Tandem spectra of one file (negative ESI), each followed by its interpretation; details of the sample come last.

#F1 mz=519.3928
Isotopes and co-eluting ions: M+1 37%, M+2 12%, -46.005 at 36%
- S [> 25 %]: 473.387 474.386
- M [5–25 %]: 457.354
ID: Mass differences fit CH2O2 to 473.387. Best ion formula, uncertain: C28H55O8-. Estimated probability 0.72. Observed at 10.1 min.

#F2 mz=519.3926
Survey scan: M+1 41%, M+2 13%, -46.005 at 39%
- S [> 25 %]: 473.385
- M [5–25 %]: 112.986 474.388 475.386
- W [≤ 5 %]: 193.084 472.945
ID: Ion formula C28H55O8-; adduct and structure open. A better scan would help confirm this. Estimated probability 0.96. Observed at 10.2 min.

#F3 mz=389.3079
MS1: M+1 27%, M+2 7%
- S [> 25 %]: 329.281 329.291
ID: Ion formula C25H41O3-; adduct and structure open. A better scan would help confirm this. Some main peaks are unassigned, so the spectrum may be mixed. Observed at 10.2 min.

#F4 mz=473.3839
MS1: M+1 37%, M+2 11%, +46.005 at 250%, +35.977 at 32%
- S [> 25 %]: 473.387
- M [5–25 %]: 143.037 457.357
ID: Best ion formula, uncertain: C27H53O6-. A better scan would help confirm this. Observed at 10.3 min.

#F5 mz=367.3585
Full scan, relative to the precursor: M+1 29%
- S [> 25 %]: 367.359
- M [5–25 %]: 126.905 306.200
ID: Best ion formula, uncertain: C24H47O2-. Observed at 10.3 min.

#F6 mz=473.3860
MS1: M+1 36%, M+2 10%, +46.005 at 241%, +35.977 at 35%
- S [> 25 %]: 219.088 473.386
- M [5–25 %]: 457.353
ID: Best ion formula, uncertain: C27H53O6-. A better scan would help confirm this. Estimated probability 0.82. Observed at 10.4 min.

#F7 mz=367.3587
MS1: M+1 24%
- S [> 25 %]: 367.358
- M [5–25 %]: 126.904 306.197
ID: Best ion formula, uncertain: C24H47O2-. Observed at 10.4 min.

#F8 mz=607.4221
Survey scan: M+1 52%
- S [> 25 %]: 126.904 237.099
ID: Best ion formula, uncertain: C35H59O8-. A better scan would help confirm this. Some main peaks are unassigned, so the spectrum may be mixed. Observed at 10.4 min.

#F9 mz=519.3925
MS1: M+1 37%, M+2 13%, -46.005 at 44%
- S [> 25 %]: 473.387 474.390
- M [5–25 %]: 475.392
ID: Mass differences fit CH2O2 to 473.387. Best ion formula, uncertain: C28H55O8-. Estimated probability 0.72. Observed at 10.4 min.

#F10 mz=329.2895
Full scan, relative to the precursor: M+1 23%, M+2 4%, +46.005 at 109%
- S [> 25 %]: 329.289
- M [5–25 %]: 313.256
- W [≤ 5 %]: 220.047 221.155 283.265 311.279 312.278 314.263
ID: Mass differences fit H2O to 311.279. Best ion formula, uncertain: C20H41OS-. A better scan would help confirm this. Estimated probability 0.70. Observed at 10.4 min.

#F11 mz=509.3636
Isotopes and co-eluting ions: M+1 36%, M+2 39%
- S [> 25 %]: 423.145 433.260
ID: Best ion formula, uncertain: C33H49O4-. A better scan would help confirm this. Some main peaks are unassigned, so the spectrum may be mixed. Observed at 10.5 min.

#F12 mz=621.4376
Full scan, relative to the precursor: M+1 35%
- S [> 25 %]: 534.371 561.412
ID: Best ion formula, uncertain: C36H61O8-. A better scan would help confirm this. Estimated probability 0.77. Observed at 10.5 min.

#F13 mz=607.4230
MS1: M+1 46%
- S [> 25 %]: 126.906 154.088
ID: Best ion formula, uncertain: C35H59O8-. A better scan would help confirm this. Some main peaks are unassigned, so the spectrum may be mixed. Observed at 10.5 min.

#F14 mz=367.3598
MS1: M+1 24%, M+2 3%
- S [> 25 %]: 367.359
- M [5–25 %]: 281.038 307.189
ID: Best ion formula, uncertain: C24H47O2-. A better scan would help confirm this. Observed at 10.5 min.

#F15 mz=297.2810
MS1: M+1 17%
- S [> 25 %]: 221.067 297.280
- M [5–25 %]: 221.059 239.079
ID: Ion formula C19H37O2-; adduct and structure open. A better scan would help confirm this. Observed at 10.5 min.

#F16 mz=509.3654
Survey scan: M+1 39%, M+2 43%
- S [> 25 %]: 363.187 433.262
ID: Best ion formula, uncertain: C33H49O4-. A better scan would help confirm this. Some main peaks are unassigned, so the spectrum may be mixed. Observed at 10.5 min.

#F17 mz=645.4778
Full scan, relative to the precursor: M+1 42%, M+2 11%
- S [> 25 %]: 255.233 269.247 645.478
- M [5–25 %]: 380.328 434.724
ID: Best ion formula, uncertain: C36H69O7S-. A better scan would help confirm this. Observed at 10.5 min.

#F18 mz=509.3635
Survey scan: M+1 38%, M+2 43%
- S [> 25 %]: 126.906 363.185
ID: Best ion formula, uncertain: C33H49O4-. A better scan would help confirm this. Some main peaks are unassigned, so the spectrum may be mixed. Observed at 10.5 min.

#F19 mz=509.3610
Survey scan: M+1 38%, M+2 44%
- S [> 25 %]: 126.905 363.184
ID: Ion formula C27H54ClO6-; adduct and structure open. Another ion of the same compound would help confirm this. Some main peaks are unassigned, so the spectrum may be mixed. Observed at 10.6 min.

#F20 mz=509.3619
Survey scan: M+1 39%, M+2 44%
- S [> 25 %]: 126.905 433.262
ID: Best ion formula, uncertain: C33H49O4-. A better scan would help confirm this. Some main peaks are unassigned, so the spectrum may be mixed. Observed at 10.6 min.

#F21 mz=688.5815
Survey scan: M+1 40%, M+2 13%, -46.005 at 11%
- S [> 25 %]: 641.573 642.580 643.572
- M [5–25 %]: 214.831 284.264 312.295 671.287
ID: Likely inorganic or metal-containing ion. Estimated probability 0.80. Observed at 10.6 min.

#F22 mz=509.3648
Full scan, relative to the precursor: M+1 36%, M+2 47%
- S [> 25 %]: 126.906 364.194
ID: Best ion formula, uncertain: C33H49O4-. A better scan would help confirm this. Some main peaks are unassigned, so the spectrum may be mixed. Observed at 10.6 min.

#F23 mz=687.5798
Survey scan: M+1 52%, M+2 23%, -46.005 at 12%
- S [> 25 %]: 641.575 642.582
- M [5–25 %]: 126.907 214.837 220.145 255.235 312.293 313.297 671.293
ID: Likely inorganic or metal-containing ion. Estimated probability 0.80. Observed at 10.8 min.

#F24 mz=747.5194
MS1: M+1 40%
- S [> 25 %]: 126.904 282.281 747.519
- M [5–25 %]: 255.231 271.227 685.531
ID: Ion formula C40H76O10P-; adduct and structure open. A better scan would help confirm this. Some main peaks are unassigned, so the spectrum may be mixed. Observed at 10.8 min.

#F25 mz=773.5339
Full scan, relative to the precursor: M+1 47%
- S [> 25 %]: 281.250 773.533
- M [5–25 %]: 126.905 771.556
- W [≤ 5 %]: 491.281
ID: C42H78O10P-; most likely C42H79O10P as [M-H]-. No structure assigned. Estimated probability 0.90. Observed at 10.8 min.

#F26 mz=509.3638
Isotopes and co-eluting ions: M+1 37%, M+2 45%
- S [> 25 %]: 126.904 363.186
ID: Best ion formula, uncertain: C33H49O4-. A better scan would help confirm this. Some main peaks are unassigned, so the spectrum may be mixed. Observed at 10.8 min.

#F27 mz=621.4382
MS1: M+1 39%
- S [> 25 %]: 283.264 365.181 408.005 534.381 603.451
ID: Best ion formula, uncertain: C36H61O8-. A better scan would help confirm this. Some main peaks are unassigned, so the spectrum may be mixed. Observed at 10.9 min.

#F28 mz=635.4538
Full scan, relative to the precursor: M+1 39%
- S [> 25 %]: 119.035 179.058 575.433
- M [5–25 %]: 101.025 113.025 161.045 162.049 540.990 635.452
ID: Mass differences fit C2H4O2 to 575.433. [M+CH3COO]- of C35H60O6; a weak lead is Daucosterol, CCC(CCC(C)C1CCC2C3CC=C4CC(OC5OC(CO)C(O)C(O)C5O)CCC4(C)C3CCC12C)C(C)C or something close to it. Estimated probability 0.69. Observed at 10.9 min.
Possible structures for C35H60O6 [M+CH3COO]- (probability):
  Daucosterol, CCC(CCC(C)C1CCC2C3CC=C4CC(OC5OC(CO)C(O)C(O)C5O)CCC4(C)C3CCC12C)C(C)C (37%)
  CCC(CCC(C)C1CCC2C3CC=C4CC(OC5OC(CO)C(O)C(O)C5O)CCC4(C)C3CC(C)C12)C(C)C (4%)
  CCC(CCC(C)C1CCC2(C)C3CC=C4CC(OC5OC(CO)C(O)C(O)C5O)CCC4C3CCC12C)C(C)C (3%)
  not listed (56%)

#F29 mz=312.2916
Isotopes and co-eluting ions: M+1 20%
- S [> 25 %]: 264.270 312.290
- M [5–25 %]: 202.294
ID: C19H38NO2-; most likely C19H39NO2 as [M-H]-. No structure assigned. A better scan would help confirm this. Estimated probability 0.90. Observed at 10.9 min.
Possible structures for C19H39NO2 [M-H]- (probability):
  2-aminononadecanoic acid, CCCCCCCCCCCCCCCCCC(N)C(=O)O (11%)
  16-methylheptadecylcarbamic acid, CC(C)CCCCCCCCCCCCCCCNC(=O)O (7%)
  octadecylcarbamic acid, CCCCCCCCCCCCCCCCCCNC(=O)O (5%)
  not listed (77%)

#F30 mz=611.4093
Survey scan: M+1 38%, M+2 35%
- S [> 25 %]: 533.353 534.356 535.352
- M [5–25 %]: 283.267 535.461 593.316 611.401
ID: Best ion formula, uncertain: C35H60ClO6-. Another ion of the same compound would help confirm this. Some main peaks are unassigned, so the spectrum may be mixed. Observed at 10.9 min.

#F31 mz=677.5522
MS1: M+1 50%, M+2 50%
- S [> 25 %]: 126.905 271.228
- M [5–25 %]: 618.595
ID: Likely inorganic or metal-containing ion. A better scan would help confirm this. Estimated probability 0.78. Observed at 11.0 min.

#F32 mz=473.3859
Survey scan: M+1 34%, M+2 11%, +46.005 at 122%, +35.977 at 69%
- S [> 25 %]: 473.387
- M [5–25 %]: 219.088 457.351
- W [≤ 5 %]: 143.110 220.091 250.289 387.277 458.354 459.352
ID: Best ion formula, uncertain: C27H53O6-. Another ion of the same compound would help confirm this. Observed at 11.0 min.

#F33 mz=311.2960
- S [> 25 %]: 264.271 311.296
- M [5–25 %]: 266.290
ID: Best ion formula, uncertain: C20H39O2-. Observed at 11.1 min.

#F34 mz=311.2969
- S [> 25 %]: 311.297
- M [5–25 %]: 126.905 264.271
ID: Best ion formula, uncertain: C20H39O2-. A better scan would help confirm this. Observed at 11.2 min.

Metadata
Organism: Asparagopsis taxiformis
MS platform: Bruker timsTOF
This injection: sampling year: 2023; time: Spring; material: gametophyte thalli; month: 4; fractiontype: H'
Dataset: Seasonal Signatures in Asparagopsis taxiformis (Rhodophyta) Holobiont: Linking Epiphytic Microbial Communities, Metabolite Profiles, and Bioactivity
